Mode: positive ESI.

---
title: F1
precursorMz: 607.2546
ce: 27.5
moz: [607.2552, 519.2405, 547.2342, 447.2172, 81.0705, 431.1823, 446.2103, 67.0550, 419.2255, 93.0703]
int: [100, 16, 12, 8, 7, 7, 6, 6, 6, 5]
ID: Likely formula C35H34N4O6 ([M+H]+, ion C35H35N4O6+). Class: Tetrapyrroles and derivatives. Confidence 0.84.
Assigned peaks: 67.0550 C5H7+; 81.0705 C6H9+; 93.0703 C7H9+; 419.2255 C30H29NO+•; 547.2342 C33H31N4O4+ loss of C2H4O2; 607.2552 precursor

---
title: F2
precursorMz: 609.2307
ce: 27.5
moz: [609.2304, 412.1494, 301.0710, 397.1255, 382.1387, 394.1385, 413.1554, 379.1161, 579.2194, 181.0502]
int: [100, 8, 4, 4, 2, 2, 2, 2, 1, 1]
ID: Tentatively COc1cc(C(O)C(CO)Oc2c(OC)cc(C3Oc4c(OC)cc(CCCO)cc4C3CO)cc2OC)ccc1O (C31H38O11, [M+Na]+). Class: 2-arylbenzofuran flavonoids. Confidence 0.54.
Assigned peaks: 181.0502 C9H9O4+; 301.0710 C16H13O6+; 379.1161 C20H20NaO6+; 382.1387 C20H23NaO6+•; 394.1385 C21H23NaO6+•; 397.1255 C20H22NaO7+; 412.1494 C21H25NaO7+•; 579.2194 C30H36NaO10+ loss of CH2O; 609.2304 precursor
Ranked candidates for C31H38O11 [M+Na]+: COc1cc(C(O)C(CO)Oc2c(OC)cc(C3Oc4c(OC)cc(CCCO)cc4C3CO)cc2OC)ccc1O 54%; COc1cc(CC2COC(c3cc(OC)c(OC(CO)C(O)c4ccc(O)c(OC)c4)c(OC)c3)C2CO)ccc1O 9%; COc1ccc(C(O)C(CO)Oc2c(OC)cc(C3Oc4c(OC)cc(CCCO)cc4C3CO)cc2OC)cc1O 6%; COc1cc(C(O)C(CO)Oc2c(OC)cc(C3OC(CO)c4cc(CCCO)cc(OC)c43)cc2OC)ccc1O 5%; other 26%

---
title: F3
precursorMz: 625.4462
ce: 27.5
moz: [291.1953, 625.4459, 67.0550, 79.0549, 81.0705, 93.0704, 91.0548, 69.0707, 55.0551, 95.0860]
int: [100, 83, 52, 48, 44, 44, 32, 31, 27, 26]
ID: Tentative composition C39H61O6+. Confidence 0.56.
Assigned peaks: 55.0551 C4H7+; 67.0550 C5H7+; 69.0707 C5H9+; 79.0549 C6H7+; 81.0705 C6H9+; 91.0548 C7H7+; 93.0704 C7H9+; 95.0860 C7H11+; 291.1953 C18H27O3+; 625.4459 precursor

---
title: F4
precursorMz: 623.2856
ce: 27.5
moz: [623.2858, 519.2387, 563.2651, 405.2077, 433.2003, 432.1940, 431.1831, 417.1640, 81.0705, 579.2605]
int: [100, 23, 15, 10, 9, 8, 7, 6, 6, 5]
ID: Tentative composition C36H39N4O6+. Confidence 0.51.
Assigned peaks: 81.0705 C6H9+; 405.2077 C27H25N4+; 417.1640 C33H21+; 431.1831 C25H25N3O4+•; 433.2003 C27H29O5+; 519.2387 C32H31N4O3+; 563.2651 C34H35N4O4+ loss of C2H4O2; 579.2605 C34H35N4O5+ loss of C2H4O; 623.2858 precursor

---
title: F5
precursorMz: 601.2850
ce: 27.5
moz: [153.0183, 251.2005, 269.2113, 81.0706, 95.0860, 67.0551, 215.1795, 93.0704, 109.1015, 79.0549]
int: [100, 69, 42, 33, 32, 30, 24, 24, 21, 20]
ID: Tentative composition C29H45O13+. Confidence 0.81.
Assigned peaks: 67.0551 C5H7+; 79.0549 C6H7+; 81.0706 C6H9+; 93.0704 C7H9+; 95.0860 C7H11+; 109.1015 C8H13+; 153.0183 C7H5O4+; 215.1795 C16H23+; 251.2005 C16H27O2+; 269.2113 C16H29O3+

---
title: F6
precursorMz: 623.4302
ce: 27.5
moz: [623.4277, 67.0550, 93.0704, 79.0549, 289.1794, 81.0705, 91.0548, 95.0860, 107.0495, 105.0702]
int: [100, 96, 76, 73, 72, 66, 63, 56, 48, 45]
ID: Fragments with one fitting formula: 107.0495 C7H7O+, 105.0702 C8H9+, 95.0860 C7H11+, 93.0704 C7H9+.

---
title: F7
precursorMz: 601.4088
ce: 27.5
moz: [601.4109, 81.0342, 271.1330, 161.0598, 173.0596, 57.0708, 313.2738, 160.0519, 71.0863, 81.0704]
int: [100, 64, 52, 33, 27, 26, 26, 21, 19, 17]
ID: No annotation.

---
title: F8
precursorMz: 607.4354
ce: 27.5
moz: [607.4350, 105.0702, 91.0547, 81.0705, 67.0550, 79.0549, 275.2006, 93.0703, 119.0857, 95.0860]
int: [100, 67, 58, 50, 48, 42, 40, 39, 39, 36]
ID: Fragments with one fitting formula: 119.0857 C9H11+, 105.0702 C8H9+, 95.0860 C7H11+, 93.0703 C7H9+.

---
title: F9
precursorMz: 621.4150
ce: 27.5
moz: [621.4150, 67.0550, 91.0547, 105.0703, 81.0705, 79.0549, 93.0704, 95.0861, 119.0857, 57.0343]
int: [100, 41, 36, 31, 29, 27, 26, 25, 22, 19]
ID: Fragments with one fitting formula: 119.0857 C9H11+, 105.0703 C8H9+.

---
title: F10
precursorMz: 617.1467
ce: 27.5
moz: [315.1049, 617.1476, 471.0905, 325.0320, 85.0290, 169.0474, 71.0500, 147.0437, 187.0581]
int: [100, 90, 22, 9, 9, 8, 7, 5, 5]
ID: Likely quercetin-O-deoxyhexosyl-deoxyhexoside, CC1OC(OC2C(Oc3c(-c4ccc(O)c(O)c4)oc4cc(O)cc(O)c4c3=O)OC(C)C(O)C2O)C(O)C(O)C1O or a close isomer (C27H30O15, [M+Na]+). Class: Flavonoids. Confidence 0.83.
Assigned peaks: 71.0500 C4H7O+; 85.0290 C4H5O2+; 147.0437 C9H7O2+; 169.0474 C6H10NaO4+; 187.0581 C6H12NaO5+; 315.1049 C12H20NaO8+; 325.0320 C15H10NaO7+; 471.0905 C21H20NaO11+; 617.1476 precursor

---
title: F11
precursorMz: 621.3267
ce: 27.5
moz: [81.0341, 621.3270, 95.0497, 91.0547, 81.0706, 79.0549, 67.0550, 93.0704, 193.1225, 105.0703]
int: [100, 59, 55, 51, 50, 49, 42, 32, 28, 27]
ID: Tentative composition C33H49O11+. Confidence 0.77.
Assigned peaks: 67.0550 C5H7+; 79.0549 C6H7+; 81.0341 C5H5O+; 81.0706 C6H9+; 91.0547 C7H7+; 93.0704 C7H9+; 95.0497 C6H7O+; 105.0703 C8H9+; 193.1225 C12H17O2+; 621.3270 precursor

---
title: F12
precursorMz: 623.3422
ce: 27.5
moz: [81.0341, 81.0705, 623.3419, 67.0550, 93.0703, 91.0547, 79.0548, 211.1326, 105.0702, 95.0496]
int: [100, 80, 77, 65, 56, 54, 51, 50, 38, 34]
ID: Tentative composition C33H51O11+. Confidence 0.56.
Assigned peaks: 67.0550 C5H7+; 79.0548 C6H7+; 81.0341 C5H5O+; 81.0705 C6H9+; 91.0547 C7H7+; 93.0703 C7H9+; 95.0496 C6H7O+; 105.0702 C8H9+; 211.1326 C12H19O3+; 623.3419 precursor

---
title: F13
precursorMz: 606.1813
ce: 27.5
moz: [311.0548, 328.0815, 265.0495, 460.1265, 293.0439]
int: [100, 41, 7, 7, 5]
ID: Tentative composition C28H32NO14+. Confidence 0.90.
Assigned peaks: 265.0495 C16H9O4+; 293.0439 C17H9O5+; 311.0548 C17H11O6+; 328.0815 C17H14NO6+

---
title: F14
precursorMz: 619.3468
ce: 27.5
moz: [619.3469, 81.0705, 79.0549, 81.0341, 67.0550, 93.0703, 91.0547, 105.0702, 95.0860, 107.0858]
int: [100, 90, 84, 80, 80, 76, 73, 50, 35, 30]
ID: Fragments with one fitting formula: 107.0858 C8H11+, 105.0702 C8H9+, 95.0860 C7H11+, 93.0703 C7H9+.

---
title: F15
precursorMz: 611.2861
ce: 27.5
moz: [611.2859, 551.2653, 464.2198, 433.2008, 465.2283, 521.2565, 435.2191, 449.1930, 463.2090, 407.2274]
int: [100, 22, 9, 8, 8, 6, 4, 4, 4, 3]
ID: Likely formula C35H38N4O6 ([M+H]+, ion C35H39N4O6+). Class: Tetrapyrroles and derivatives. Confidence 0.76.
Assigned peaks: 433.2008 C27H29O5+; 463.2090 C26H29N3O5+•; 465.2283 C29H29N4O2+; 521.2565 C34H35NO4+•; 551.2653 C33H35N4O4+ loss of C2H4O2; 611.2859 precursor

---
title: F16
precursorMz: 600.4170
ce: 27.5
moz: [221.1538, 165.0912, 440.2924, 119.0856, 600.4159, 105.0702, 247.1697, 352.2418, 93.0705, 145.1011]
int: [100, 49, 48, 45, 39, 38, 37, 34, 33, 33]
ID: Fragments with one fitting formula: 165.0912 C10H13O2+, 145.1011 C11H13+, 119.0856 C9H11+, 105.0702 C8H9+. Ranked ion formulas (unconfirmed): C36H59NO4P+ (95% of fragment height).

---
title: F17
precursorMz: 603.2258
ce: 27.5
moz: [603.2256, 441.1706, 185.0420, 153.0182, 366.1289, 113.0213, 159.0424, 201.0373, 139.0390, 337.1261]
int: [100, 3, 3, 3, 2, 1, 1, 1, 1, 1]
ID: Tentative composition C25H40NaO15+. Confidence 0.51.
Assigned peaks: 113.0213 C3H6NaO3+; 139.0390 C7H7O3+; 153.0182 C7H5O4+; 159.0424 C8H8NaO2+; 185.0420 C6H10NaO5+; 201.0373 C6H10NaO6+; 337.1261 C15H22NaO7+; 366.1289 C16H23NaO8+•; 603.2256 precursor

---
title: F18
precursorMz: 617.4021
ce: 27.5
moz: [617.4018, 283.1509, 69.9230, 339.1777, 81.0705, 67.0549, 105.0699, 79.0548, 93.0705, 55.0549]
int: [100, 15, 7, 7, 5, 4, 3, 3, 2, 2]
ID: Likely formula C34H58O8 ([M+Na]+, ion C34H58NaO8+). Confidence 0.74.
Assigned peaks: 55.0549 C4H7+; 67.0549 C5H7+; 79.0548 C6H7+; 81.0705 C6H9+; 93.0705 C7H9+; 105.0699 C8H9+; 283.1509 C13H24NaO5+; 339.1777 C16H28NaO6+; 617.4018 precursor

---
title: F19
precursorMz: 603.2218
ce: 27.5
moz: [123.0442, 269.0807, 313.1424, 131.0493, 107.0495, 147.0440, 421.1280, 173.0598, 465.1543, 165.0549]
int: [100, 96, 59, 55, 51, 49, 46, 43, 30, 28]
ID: Fragments with one fitting formula: 123.0442 C7H7O2+, 107.0495 C7H7O+.

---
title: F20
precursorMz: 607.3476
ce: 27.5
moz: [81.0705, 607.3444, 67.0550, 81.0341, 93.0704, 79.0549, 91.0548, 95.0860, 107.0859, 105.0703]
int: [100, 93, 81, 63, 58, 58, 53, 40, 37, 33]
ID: Tentative composition C33H51O10+. Confidence 0.78.
Assigned peaks: 67.0550 C5H7+; 79.0549 C6H7+; 81.0341 C5H5O+; 81.0705 C6H9+; 91.0548 C7H7+; 93.0704 C7H9+; 95.0860 C7H11+; 105.0703 C8H9+; 107.0859 C8H11+; 607.3444 precursor

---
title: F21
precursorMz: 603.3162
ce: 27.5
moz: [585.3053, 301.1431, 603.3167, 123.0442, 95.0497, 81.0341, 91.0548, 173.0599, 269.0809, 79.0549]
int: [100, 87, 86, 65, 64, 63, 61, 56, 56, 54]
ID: Tentative composition C33H47O10+. Confidence 0.81.
Assigned peaks: 79.0549 C6H7+; 81.0341 C5H5O+; 91.0548 C7H7+; 95.0497 C6H7O+; 123.0442 C7H7O2+; 173.0599 C11H9O2+; 269.0809 C16H13O4+; 301.1431 C18H21O4+; 585.3053 C33H45O9+ loss of H2O; 603.3167 precursor

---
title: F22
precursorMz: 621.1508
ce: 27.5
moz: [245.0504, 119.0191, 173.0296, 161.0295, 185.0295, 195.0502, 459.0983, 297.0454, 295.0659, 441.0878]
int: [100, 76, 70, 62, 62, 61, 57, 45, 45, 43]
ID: Mass differences fit C6H10O5 to 459.0983, C6H12O6 to 441.0878, C12H20O10 to 297.0454.

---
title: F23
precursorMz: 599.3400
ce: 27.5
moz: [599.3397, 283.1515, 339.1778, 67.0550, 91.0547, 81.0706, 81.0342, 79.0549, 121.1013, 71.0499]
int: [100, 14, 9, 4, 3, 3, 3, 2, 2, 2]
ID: Tentative composition C29H52NaO11+. Confidence 0.59.
Assigned peaks: 67.0550 C5H7+; 71.0499 C4H7O+; 79.0549 C6H7+; 81.0342 C5H5O+; 81.0706 C6H9+; 91.0547 C7H7+; 121.1013 C9H13+; 283.1515 C13H24NaO5+; 339.1778 C16H28NaO6+; 599.3397 precursor

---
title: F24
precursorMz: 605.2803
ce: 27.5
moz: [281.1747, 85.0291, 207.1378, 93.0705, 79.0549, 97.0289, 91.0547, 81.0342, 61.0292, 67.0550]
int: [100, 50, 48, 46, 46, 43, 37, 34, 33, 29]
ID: Likely formula C28H44O14 ([M+H]+, ion C28H45O14+). Confidence 0.76.
Assigned peaks: 61.0292 C2H5O2+; 67.0550 C5H7+; 79.0549 C6H7+; 81.0342 C5H5O+; 85.0291 C4H5O2+; 91.0547 C7H7+; 93.0705 C7H9+; 97.0289 C5H5O2+; 207.1378 C13H19O2+; 281.1747 C16H25O4+

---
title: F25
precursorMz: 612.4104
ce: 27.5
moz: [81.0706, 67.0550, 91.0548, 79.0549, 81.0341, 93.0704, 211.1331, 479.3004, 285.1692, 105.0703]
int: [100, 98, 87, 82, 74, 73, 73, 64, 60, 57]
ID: Tentative composition C33H58NO9+. Confidence 0.63.
Assigned peaks: 67.0550 C5H7+; 79.0549 C6H7+; 81.0341 C5H5O+; 81.0706 C6H9+; 91.0548 C7H7+; 93.0704 C7H9+; 105.0703 C8H9+; 211.1331 C12H19O3+; 285.1692 C15H25O5+; 479.3004 C27H43O7+

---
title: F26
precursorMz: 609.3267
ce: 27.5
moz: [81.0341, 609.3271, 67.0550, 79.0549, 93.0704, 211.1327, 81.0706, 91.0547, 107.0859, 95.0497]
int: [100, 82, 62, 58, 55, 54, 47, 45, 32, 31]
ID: Tentative composition C32H49O11+. Confidence 0.81.
Assigned peaks: 67.0550 C5H7+; 79.0549 C6H7+; 81.0341 C5H5O+; 81.0706 C6H9+; 91.0547 C7H7+; 93.0704 C7H9+; 95.0497 C6H7O+; 107.0859 C8H11+; 211.1327 C12H19O3+; 609.3271 precursor

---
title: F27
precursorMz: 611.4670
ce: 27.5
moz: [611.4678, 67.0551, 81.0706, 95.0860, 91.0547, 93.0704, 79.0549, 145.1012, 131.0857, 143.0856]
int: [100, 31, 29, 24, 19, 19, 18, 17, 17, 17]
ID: Fragments with one fitting formula: 145.1012 C11H13+, 143.0856 C11H11+, 131.0857 C10H11+, 91.0547 C7H7+. Possible markers: 91.0547 (benzyl or tropylium).

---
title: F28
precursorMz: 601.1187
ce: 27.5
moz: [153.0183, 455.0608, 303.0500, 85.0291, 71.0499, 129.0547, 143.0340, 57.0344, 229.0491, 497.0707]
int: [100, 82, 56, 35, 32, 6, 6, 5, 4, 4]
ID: Likely formula C28H24O15 ([M+H]+, ion C28H25O15+). Class: Flavonoids. Confidence 0.98.
Assigned peaks: 57.0344 C3H5O+; 71.0499 C4H7O+; 85.0291 C4H5O2+; 129.0547 C6H9O3+; 143.0340 C6H7O4+; 153.0183 C7H5O4+; 229.0491 C13H9O4+; 303.0500 C15H11O7+; 455.0608 C22H15O11+; 497.0707 C24H17O12+
Ranked candidates for C28H24O15 [M+H]+: CC1OC(Oc2c(-c3ccc(O)c(O)c3)oc3cc(O)cc(OC(=O)c4cc(O)c(O)c(O)c4)c3c2=O)C(O)C(O)C1O 14%; CC1OC(Oc2c(-c3ccc(O)c(O)c3)oc3cc(OC(=O)c4cc(O)c(O)c(O)c4)cc(O)c3c2=O)C(O)C(O)C1O (in silico) 5%; other 81%

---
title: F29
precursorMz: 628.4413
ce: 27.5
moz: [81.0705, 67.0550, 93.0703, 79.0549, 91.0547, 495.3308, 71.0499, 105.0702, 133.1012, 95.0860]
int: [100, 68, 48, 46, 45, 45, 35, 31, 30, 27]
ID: Fragments with one fitting formula: 133.1012 C10H13+, 105.0702 C8H9+, 95.0860 C7H11+, 93.0703 C7H9+.

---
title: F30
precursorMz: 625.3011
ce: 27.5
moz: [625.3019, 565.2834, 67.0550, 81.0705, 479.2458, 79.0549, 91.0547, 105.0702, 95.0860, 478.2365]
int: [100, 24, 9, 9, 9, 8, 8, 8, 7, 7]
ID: Fragments with one fitting formula: 105.0702 C8H9+.

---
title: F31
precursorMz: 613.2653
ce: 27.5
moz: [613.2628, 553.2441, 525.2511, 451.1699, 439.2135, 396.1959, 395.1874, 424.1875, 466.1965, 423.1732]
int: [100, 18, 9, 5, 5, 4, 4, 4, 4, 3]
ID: Mass differences fit C2H4O2 to 553.2441.

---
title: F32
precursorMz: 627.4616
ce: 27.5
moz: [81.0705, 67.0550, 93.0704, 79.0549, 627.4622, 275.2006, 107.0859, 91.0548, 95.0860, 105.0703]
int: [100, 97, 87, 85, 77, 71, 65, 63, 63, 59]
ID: Tentative composition C39H63O6+.
Assigned peaks: 67.0550 C5H7+; 79.0549 C6H7+; 81.0705 C6H9+; 91.0548 C7H7+; 93.0704 C7H9+; 95.0860 C7H11+; 105.0703 C8H9+; 107.0859 C8H11+; 275.2006 C18H27O2+; 627.4622 precursor

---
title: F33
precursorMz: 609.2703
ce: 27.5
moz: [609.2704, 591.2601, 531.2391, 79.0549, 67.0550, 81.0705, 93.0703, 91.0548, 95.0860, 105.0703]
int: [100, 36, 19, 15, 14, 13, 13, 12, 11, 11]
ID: Mass differences fit H2O to 591.2601. Fragments with one fitting formula: 105.0703 C8H9+, 95.0860 C7H11+, 93.0703 C7H9+.

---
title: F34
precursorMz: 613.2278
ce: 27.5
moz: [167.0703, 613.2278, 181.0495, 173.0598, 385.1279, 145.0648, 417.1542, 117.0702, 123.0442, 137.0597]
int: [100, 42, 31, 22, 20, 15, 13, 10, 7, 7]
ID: Tentative composition C32H37O12+. Class: Furanoid lignans. Confidence 0.82.
Assigned peaks: 117.0702 C9H9+; 123.0442 C7H7O2+; 137.0597 C8H9O2+; 145.0648 C10H9O+; 167.0703 C9H11O3+; 173.0598 C11H9O2+; 181.0495 C9H9O4+; 385.1279 C21H21O7+; 417.1542 C22H25O8+; 613.2278 precursor

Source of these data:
Species named by the depositors: Cheniella glauca
Acquired on: Q Exactive
Dataset: Reference metabolome of Cheniella glauca, several tissues, redundant spectra removed
